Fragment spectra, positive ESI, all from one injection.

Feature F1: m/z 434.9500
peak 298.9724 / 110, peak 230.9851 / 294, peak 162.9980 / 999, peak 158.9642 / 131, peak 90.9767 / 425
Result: Reads as inorganic or metal-containing ion. Estimated probability 0.80. Observed at 416 s.

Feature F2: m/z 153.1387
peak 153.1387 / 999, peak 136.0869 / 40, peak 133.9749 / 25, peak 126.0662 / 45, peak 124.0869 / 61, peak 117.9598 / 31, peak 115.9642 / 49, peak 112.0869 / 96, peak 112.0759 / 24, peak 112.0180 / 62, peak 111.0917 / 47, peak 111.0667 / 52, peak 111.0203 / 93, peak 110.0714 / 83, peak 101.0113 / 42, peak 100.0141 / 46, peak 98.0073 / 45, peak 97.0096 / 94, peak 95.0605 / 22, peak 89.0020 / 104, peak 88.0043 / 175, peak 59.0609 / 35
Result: Ion formula probably C9H17N2+. This scan alone may not settle the call. Observed at 416 s.

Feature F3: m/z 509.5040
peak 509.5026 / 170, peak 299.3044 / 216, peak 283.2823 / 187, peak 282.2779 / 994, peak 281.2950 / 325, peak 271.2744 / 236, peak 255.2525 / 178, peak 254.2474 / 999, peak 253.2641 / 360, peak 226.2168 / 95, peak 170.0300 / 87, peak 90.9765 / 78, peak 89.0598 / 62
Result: Likely N-[2-(tetradecanoylamino)ethyl]hexadecanamide, CCCCCCCCCCCCCCCC(=O)NCCNC(=O)CCCCCCCCCCCCC or a close isomer (C32H64N2O2, [M+H]+). Estimated probability 0.78. Observed at 417 s.
Ranked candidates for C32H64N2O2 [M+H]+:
  N-[2-(tetradecanoylamino)ethyl]hexadecanamide, CCCCCCCCCCCCCCCC(=O)NCCNC(=O)CCCCCCCCCCCCC, p=0.78
  something else, p=0.22

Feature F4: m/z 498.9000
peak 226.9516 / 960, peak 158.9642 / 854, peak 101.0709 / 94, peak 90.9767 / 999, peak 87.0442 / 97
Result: Probably not a sample metabolite as such: salt cluster ion, C7H3O10F6Na6+. Estimated probability 0.96. Observed at 418 s.

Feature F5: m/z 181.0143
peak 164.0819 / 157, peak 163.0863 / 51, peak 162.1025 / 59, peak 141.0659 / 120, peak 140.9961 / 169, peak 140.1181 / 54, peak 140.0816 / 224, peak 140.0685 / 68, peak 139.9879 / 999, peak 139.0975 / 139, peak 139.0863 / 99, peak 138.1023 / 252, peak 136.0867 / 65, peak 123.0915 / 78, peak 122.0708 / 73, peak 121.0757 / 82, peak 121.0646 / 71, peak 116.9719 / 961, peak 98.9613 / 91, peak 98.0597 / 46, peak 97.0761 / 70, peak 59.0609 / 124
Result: Probably not a sample metabolite as such: nickel adduct ion, NiC6H9N3+. Estimated probability 0.54. Observed at 418 s.

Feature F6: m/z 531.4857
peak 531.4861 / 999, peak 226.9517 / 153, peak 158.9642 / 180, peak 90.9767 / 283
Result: Composition C32H64N2NaO2+; not identified further. Another ion of the same compound would help confirm this. Observed at 418 s.

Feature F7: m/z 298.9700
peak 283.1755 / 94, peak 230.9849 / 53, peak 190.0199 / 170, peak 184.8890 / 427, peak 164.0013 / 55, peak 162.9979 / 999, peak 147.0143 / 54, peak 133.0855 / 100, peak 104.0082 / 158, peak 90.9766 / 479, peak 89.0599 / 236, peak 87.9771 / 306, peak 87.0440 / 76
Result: Low-mass fragments fit 89.0599 C4H9O2+, 87.0440 C4H7O2+. Often a marker: 89.0599 (polyethylene glycol unit); isomers are possible. Observed at 418 s.

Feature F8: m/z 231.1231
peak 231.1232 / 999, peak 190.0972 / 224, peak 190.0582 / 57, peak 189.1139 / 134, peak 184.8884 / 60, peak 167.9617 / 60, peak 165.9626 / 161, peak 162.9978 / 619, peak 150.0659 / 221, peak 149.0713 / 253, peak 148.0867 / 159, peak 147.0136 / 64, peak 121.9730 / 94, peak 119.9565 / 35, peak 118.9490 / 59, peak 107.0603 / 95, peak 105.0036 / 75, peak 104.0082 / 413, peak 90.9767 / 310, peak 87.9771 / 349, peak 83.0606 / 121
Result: Ion formula probably C12H15N4O+. This scan alone may not settle the call. Observed at 419 s.

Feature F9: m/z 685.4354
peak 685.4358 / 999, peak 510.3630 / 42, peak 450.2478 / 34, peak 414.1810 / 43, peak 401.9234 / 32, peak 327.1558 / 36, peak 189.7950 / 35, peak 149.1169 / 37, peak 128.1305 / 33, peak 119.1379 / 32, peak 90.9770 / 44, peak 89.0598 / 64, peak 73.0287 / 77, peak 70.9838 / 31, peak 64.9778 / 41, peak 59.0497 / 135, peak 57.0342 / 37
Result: Composition C42H63NaO4P+; not identified further. Another ion of the same compound would help confirm this. Observed at 420 s.

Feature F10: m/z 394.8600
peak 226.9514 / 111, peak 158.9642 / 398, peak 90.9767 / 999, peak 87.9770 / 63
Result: Reads as inorganic or metal-containing ion. Estimated probability 0.80. Observed at 422 s.

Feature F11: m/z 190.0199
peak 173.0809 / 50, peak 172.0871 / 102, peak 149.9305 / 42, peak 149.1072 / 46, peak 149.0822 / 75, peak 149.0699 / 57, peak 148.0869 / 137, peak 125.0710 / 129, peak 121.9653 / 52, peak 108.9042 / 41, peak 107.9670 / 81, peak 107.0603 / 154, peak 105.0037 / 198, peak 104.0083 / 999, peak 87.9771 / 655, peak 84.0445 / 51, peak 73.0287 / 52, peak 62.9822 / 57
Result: Unknown. Observed at 424 s.

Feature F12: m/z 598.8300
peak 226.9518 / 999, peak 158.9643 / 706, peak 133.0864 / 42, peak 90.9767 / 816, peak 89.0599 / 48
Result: Reads as inorganic or metal-containing ion. Estimated probability 0.80. Observed at 424 s.

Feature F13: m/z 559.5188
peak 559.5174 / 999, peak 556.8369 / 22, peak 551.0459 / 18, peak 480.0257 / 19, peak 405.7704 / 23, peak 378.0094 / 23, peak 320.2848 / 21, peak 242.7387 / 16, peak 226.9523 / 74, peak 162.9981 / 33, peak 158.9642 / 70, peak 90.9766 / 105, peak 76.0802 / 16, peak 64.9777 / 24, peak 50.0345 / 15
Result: Ion formula probably C34H68N2NaO2+. Another ion of the same compound would help confirm this. Observed at 425 s.

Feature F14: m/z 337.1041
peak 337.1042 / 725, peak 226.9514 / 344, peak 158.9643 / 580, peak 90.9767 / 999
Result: Composition C18H18NaO5+; not identified further. Another ion of the same compound would help confirm this. Much of the strong signal is not assigned to this ion. Observed at 426 s.

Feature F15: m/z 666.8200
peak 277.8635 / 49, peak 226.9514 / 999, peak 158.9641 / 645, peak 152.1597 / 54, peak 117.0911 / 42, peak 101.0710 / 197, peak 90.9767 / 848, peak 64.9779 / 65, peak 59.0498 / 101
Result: Reads as inorganic or metal-containing ion. Estimated probability 0.80. Observed at 426 s.

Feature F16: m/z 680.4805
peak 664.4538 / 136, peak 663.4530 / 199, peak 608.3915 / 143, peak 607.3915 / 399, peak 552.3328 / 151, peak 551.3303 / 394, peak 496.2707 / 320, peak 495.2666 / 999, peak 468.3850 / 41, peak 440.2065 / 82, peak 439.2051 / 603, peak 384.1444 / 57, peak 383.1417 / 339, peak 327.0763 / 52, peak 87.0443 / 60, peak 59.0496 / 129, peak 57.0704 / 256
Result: Likely Tris(2,4-di-tert-butylphenyl)phosphate, CC(C)(C)c1ccc(OP(=O)(Oc2ccc(C(C)(C)C)cc2C(C)(C)C)Oc2ccc(C(C)(C)C)cc2C(C)(C)C)c(C(C)(C)C)c1 (C42H63O4P, [M+NH4]+). Class: Organic phosphoric acids and derivatives. Estimated probability 0.86. Observed at 428 s.
Ranked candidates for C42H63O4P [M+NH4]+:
  Tris(2,4-di-tert-butylphenyl)phosphate, CC(C)(C)c1ccc(OP(=O)(Oc2ccc(C(C)(C)C)cc2C(C)(C)C)Oc2ccc(C(C)(C)C)cc2C(C)(C)C)c(C(C)(C)C)c1, p=0.86
  something else, p=0.14

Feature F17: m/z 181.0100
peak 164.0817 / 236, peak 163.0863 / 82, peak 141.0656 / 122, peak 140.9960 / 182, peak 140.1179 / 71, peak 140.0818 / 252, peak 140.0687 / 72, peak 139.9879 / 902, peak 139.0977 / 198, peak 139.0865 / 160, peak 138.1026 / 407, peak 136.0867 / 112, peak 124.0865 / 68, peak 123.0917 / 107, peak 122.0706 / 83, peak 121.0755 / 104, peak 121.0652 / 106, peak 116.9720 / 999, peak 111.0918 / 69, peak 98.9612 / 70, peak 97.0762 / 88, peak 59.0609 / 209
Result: No confident match or formula. Observed at 428 s.

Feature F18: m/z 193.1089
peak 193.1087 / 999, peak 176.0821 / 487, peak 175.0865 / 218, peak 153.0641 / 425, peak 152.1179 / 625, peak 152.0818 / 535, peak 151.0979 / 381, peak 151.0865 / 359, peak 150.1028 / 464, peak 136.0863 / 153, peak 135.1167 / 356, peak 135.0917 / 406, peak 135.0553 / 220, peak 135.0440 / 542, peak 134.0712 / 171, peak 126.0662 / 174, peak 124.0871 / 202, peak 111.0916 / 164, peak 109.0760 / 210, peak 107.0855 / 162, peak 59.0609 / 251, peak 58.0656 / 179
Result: Ion formula probably C9H13N4O+. The call may need more than this one scan. Estimated probability 0.68. Observed at 429 s.

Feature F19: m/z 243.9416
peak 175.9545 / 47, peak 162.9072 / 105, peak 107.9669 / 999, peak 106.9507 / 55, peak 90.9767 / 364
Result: Reads as inorganic or metal-containing ion. Estimated probability 0.80. Observed at 431 s.

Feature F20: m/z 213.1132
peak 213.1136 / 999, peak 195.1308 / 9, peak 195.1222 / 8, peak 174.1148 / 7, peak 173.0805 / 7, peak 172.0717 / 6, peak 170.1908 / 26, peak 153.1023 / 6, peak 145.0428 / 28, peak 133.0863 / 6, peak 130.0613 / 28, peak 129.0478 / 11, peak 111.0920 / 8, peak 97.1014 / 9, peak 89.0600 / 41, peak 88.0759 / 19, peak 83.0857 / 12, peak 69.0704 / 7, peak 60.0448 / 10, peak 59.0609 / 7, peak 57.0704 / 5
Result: Ion formula probably C12H13N4+. Another ion of the same compound would help confirm this. Observed at 431 s.

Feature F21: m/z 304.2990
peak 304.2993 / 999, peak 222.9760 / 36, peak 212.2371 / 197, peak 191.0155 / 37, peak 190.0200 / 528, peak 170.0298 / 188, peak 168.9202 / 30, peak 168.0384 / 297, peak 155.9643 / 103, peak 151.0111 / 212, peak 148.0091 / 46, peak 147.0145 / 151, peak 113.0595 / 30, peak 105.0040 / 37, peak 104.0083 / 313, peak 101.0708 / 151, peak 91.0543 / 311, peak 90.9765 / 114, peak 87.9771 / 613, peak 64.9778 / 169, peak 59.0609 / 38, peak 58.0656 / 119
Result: Composition C21H38N+; not identified further. This scan alone may not settle the call. Much of the strong signal is not assigned to this ion. Observed at 432 s.

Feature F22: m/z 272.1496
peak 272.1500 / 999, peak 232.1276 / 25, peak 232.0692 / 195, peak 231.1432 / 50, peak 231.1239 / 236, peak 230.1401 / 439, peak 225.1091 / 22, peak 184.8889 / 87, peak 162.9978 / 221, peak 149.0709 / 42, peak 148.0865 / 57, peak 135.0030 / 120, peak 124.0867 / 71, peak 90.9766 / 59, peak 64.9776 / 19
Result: Losses from the precursor: C2H2O to 230.1401. Low-mass fragments fit 148.0865 C8H10N3+. Observed at 432 s.

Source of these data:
Species: Homo sapiens
Mass spectrometer: Q Exactive
Method: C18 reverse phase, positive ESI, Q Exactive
Extract: ethanol-water (9:1)
Run type: standard
MassIVE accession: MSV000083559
